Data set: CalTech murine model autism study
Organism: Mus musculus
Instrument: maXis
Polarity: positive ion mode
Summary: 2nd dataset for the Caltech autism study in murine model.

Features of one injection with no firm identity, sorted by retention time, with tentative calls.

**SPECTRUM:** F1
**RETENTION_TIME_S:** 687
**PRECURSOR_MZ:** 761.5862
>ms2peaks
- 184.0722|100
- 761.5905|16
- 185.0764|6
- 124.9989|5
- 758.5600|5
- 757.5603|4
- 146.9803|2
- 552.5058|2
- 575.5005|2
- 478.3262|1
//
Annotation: Probably PC 34:1, C42H82NO8P, as [M+H]+. The selected precursor is its M+1 isotope peak. (p = 0.87)

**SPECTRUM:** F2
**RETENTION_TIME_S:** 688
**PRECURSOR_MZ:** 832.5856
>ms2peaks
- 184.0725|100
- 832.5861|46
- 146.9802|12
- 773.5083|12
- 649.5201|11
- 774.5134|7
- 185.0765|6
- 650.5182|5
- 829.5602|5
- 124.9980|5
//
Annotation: Ion formula probably C46H84NNaO8P+. Class: Glycerophospholipids. (p = 0.61).
Fragment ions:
m/z 146.9802 C2H5NaO4P+

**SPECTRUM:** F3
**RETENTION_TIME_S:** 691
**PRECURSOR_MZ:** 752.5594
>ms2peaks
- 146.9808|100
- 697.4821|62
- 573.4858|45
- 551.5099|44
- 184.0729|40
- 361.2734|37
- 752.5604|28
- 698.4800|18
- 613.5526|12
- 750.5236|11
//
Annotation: Ion formula probably C43H79NO7P+. This scan alone may not settle the call.

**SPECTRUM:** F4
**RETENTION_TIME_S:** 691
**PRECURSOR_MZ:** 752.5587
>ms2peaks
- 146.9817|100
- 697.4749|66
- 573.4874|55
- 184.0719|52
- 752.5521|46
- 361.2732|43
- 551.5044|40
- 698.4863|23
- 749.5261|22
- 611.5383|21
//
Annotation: Ion formula probably C43H79NO7P+. (p = 0.52).
Fragment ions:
m/z 752.5521 C43H79NO7P+ precursor
m/z 611.5383 C41H71O3+
m/z 573.4874 C40H63NO+•
m/z 551.5044 C38H65NO+•
m/z 184.0719 C5H15NO4P+

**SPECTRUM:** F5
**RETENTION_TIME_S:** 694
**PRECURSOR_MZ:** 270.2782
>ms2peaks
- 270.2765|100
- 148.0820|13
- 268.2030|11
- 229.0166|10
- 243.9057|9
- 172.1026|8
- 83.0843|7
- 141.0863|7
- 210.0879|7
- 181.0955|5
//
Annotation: Ion formula probably C17H36NO+.

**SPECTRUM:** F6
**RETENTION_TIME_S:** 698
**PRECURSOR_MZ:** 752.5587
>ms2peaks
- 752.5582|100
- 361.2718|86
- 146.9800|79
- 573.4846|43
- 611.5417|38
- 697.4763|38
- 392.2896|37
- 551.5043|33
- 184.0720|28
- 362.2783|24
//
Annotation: Ion formula probably C43H79NO7P+. (p = 0.52).
Fragment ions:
m/z 752.5582 C43H79NO7P+ precursor
m/z 573.4846 C37H65O4+
m/z 551.5043 C38H65NO+•
m/z 362.2783 C19H41NO3P+
m/z 361.2718 C23H37O3+
m/z 184.0720 C5H15NO4P+

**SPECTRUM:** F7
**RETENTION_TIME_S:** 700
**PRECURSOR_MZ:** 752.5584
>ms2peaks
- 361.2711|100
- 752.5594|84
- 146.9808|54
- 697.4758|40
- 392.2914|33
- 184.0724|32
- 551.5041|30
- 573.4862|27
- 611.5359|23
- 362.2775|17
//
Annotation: Losses from the precursor: C2H8NO4P to 611.5359.

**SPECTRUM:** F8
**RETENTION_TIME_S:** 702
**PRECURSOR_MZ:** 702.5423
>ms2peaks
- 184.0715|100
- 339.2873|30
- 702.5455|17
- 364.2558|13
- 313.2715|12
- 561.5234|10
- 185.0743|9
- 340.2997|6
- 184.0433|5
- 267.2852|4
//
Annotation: Ion formula probably C39H77NO7P+. Class: Glycerophospholipids. (p = 0.88).
Fragment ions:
m/z 702.5455 C39H77NO7P+ precursor
m/z 364.2558 C18H39NO4P+
m/z 339.2873 C21H39O3+
m/z 313.2715 C19H37O3+
m/z 184.0715 C5H15NO4P+

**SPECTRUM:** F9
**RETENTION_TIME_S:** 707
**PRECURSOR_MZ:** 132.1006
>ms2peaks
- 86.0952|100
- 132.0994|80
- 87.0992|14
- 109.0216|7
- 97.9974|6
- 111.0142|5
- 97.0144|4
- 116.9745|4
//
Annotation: C6H14NO2+; most likely C6H13NO2 as [M+H]+. No structure assigned. Class: Carboxylic acids and derivatives. This scan alone may not settle the call. (p = 0.83).
Fragment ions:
m/z 132.0994 C6H14NO2+ precursor
m/z 86.0952 C5H12N+ (CH2O2 lost)
Ranked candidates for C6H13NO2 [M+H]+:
Leucine, CC(C)CC(N)C(=O)O (41%)
Isoleucine, CCC(C)C(N)C(=O)O (7%)
something else (52%)

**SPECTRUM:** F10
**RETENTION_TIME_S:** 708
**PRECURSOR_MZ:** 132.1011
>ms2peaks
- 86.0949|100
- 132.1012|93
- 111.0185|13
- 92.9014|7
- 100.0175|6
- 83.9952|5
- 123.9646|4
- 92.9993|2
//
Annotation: Tentatively Leucine, CC(C)CC(N)C(=O)O or a related isomer (C6H13NO2, [M+H]+). This scan alone may not settle the call. (p = 0.67).
Fragment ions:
m/z 132.1012 C6H14NO2+ precursor
m/z 86.0949 C5H12N+ (CH2O2 lost)
Ranked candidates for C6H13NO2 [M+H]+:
Leucine, CC(C)CC(N)C(=O)O (67%)
Isoleucine, CCC(C)C(N)C(=O)O (4%)
something else (29%)

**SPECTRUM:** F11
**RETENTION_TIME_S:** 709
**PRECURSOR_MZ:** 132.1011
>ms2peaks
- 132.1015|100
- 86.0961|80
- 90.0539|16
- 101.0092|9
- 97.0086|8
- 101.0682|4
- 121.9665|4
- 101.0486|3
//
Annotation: Tentatively Leucine, CC(C)CC(N)C(=O)O or a related isomer (C6H13NO2, [M+H]+). (p = 0.68).
Fragment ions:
m/z 132.1015 C6H14NO2+ precursor
m/z 90.0539 C3H8NO2+ (C3H6 lost)
m/z 86.0961 C5H12N+ (CH2O2 lost)
Ranked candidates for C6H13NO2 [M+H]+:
Leucine, CC(C)CC(N)C(=O)O (68%)
Isoleucine, CCC(C)C(N)C(=O)O (5%)
something else (27%)

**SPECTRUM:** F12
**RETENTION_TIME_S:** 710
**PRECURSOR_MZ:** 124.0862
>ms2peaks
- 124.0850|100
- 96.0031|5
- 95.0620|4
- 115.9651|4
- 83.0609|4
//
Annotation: Ion formula probably C6H10N3+.

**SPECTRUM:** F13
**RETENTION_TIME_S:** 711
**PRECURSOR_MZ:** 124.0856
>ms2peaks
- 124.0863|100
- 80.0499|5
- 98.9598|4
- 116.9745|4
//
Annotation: The ion is C6H10N3+. This scan alone may not settle the call.

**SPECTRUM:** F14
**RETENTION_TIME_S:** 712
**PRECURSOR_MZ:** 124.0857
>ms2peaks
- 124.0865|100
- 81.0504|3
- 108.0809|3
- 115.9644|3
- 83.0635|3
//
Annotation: The ion is C6H10N3+. This scan alone may not settle the call.

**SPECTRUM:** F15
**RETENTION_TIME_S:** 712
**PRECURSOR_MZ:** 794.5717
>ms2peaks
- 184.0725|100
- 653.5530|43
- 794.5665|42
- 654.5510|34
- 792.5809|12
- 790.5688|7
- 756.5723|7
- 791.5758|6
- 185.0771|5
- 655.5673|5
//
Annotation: Ion formula probably C45H81NO8P+. Class: Glycerophospholipids. (p = 0.59).
Fragment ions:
m/z 794.5665 C45H81NO8P+ precursor
m/z 654.5510 C39H77NO4P+
m/z 184.0725 C5H15NO4P+

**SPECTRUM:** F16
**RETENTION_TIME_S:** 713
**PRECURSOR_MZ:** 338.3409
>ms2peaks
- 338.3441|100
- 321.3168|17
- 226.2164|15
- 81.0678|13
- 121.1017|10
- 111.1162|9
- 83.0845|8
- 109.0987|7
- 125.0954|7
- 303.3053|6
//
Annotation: Low-mass fragments fit 125.0954 C8H13O+, 111.1162 C8H15+, 83.0845 C6H11+.

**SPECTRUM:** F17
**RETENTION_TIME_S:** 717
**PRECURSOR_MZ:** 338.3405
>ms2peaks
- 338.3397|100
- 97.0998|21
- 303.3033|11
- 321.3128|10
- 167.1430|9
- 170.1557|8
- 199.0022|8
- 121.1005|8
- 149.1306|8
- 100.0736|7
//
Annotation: Probably FA 22:1 amide, C22H43NO, as [M+H]+.

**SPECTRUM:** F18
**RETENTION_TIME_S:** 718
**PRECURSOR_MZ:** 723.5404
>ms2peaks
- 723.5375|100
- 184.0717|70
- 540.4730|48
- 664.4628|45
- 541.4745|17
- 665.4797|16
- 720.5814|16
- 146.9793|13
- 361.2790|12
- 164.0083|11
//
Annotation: Ion formula probably C39H77N2NaO6P+. (p = 0.65).
Fragment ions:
m/z 723.5375 C39H77N2NaO6P+ precursor
m/z 665.4797 C37H71NaO6P+ (C2H6N2 lost)
m/z 664.4628 C36H68NNaO6P+ (C3H9N lost)
m/z 361.2790 C20H38N2NaO2+

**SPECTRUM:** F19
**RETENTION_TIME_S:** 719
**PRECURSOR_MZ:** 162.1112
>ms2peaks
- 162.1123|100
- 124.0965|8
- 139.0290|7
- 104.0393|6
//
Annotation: Ion formula probably C7H16NO3+.

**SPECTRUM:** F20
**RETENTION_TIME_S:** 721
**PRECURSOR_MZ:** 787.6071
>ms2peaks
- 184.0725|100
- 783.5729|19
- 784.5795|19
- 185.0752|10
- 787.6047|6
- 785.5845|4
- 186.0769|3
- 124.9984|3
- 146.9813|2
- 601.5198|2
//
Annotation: Ion formula probably C44H85NO8P+. The selected precursor is its M+1 isotope peak. (p = 0.83)

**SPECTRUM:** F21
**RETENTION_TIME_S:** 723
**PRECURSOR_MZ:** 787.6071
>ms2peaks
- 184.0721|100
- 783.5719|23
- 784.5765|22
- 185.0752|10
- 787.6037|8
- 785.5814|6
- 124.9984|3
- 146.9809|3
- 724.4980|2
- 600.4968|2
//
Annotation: The ion is C44H85NO8P+. Class: Glycerophospholipids. The selected precursor is its M+1 isotope peak. (p = 0.93)

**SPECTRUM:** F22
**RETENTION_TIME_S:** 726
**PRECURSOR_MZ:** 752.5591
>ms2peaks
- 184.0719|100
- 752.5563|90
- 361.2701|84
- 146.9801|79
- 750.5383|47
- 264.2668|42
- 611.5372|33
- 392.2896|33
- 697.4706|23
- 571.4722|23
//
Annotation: Ion formula probably C43H79NO7P+. (p = 0.75).
Fragment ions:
m/z 752.5563 C43H79NO7P+ precursor
m/z 611.5372 C41H71O3+
m/z 361.2701 C23H37O3+
m/z 264.2668 C18H34N+
m/z 184.0719 C5H15NO4P+

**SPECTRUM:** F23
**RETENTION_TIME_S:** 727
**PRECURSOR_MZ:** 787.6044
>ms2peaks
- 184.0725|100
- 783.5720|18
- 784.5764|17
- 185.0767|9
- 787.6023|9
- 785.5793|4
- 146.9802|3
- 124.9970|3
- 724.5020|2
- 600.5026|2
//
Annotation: The ion is C44H85NO8P+. Class: Glycerophospholipids. The selected precursor is its M+1 isotope peak. (p = 0.90)

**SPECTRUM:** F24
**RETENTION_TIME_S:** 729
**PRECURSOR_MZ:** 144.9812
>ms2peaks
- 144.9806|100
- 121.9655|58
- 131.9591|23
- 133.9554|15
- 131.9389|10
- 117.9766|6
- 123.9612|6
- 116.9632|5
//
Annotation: Likely inorganic or metal-containing ion. (p = 0.80)

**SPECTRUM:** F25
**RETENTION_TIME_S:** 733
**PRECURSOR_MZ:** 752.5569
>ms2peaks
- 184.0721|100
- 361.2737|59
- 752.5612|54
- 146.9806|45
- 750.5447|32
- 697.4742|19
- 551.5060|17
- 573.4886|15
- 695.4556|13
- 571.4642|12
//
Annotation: Unassigned.

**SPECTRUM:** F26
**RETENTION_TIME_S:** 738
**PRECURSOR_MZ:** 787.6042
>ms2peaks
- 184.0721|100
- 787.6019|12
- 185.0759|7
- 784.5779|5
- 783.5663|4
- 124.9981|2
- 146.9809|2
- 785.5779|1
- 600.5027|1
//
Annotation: Ion formula probably C44H85NO8P+. Class: Glycerophospholipids. The selected precursor is its M+1 isotope peak. (p = 0.89)

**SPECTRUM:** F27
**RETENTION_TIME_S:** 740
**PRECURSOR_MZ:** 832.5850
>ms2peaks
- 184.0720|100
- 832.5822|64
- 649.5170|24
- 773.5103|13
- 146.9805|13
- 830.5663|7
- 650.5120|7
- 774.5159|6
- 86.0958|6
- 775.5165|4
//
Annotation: Losses from the precursor: C3H9N to 773.5103. Low-mass fragments fit 86.0958 C5H12N+.

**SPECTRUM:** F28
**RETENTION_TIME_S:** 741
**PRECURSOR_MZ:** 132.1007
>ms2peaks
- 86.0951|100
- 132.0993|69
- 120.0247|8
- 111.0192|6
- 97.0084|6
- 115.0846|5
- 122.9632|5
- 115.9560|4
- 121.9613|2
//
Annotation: Losses from the precursor: CH2O2 to 86.0951. Low-mass fragments fit 86.0951 C5H12N+. Candidate ion formulas, none certain: C6H14NO2+ (score 0.42, explains 39%).

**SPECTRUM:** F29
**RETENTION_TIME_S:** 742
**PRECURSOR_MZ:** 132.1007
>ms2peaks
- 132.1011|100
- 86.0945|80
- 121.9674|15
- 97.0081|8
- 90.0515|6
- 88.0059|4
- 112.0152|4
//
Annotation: The ion is C6H14NO2+. This scan alone may not settle the call.

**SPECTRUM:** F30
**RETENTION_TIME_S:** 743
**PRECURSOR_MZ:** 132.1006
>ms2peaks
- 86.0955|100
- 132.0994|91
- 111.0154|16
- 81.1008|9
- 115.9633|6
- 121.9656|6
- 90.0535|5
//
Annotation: Tentatively Leucine, CC(C)CC(N)C(=O)O or a related isomer (C6H13NO2, [M+H]+). Class: Carboxylic acids and derivatives. (p = 0.70).
Fragment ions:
m/z 132.0994 C6H14NO2+ precursor
m/z 90.0535 C3H8NO2+ (C3H6 lost)
m/z 86.0955 C5H12N+ (CH2O2 lost)
Ranked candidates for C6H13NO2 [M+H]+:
Leucine, CC(C)CC(N)C(=O)O (70%)
Isoleucine, CCC(C)C(N)C(=O)O (5%)
something else (25%)

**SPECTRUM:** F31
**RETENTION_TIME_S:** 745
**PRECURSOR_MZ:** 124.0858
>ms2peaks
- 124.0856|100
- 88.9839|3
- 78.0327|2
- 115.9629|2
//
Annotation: The ion is C6H10N3+. This scan alone may not settle the call.

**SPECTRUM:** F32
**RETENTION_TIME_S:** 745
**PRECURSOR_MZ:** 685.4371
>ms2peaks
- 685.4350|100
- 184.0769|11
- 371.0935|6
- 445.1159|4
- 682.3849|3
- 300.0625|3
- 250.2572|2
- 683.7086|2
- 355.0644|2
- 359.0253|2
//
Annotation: Not annotated.

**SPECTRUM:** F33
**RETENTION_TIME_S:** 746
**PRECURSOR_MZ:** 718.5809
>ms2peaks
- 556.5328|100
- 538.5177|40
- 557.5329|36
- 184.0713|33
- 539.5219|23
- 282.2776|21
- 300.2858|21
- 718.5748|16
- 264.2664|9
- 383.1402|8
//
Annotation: Losses from the precursor: C6H12O6 to 538.5177.

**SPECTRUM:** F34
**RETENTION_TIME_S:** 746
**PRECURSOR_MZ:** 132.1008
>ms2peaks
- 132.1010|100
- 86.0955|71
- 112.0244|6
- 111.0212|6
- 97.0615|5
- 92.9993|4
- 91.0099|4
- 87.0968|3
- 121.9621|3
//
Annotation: Tentatively Leucine, CC(C)CC(N)C(=O)O or a related isomer (C6H13NO2, [M+H]+). Class: Carboxylic acids and derivatives. This scan alone may not settle the call. (p = 0.53).
Fragment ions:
m/z 132.1010 C6H14NO2+ precursor
m/z 86.0955 C5H12N+ (CH2O2 lost)
Ranked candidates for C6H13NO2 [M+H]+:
Leucine, CC(C)CC(N)C(=O)O (53%)
Isoleucine, CCC(C)C(N)C(=O)O (5%)
something else (42%)
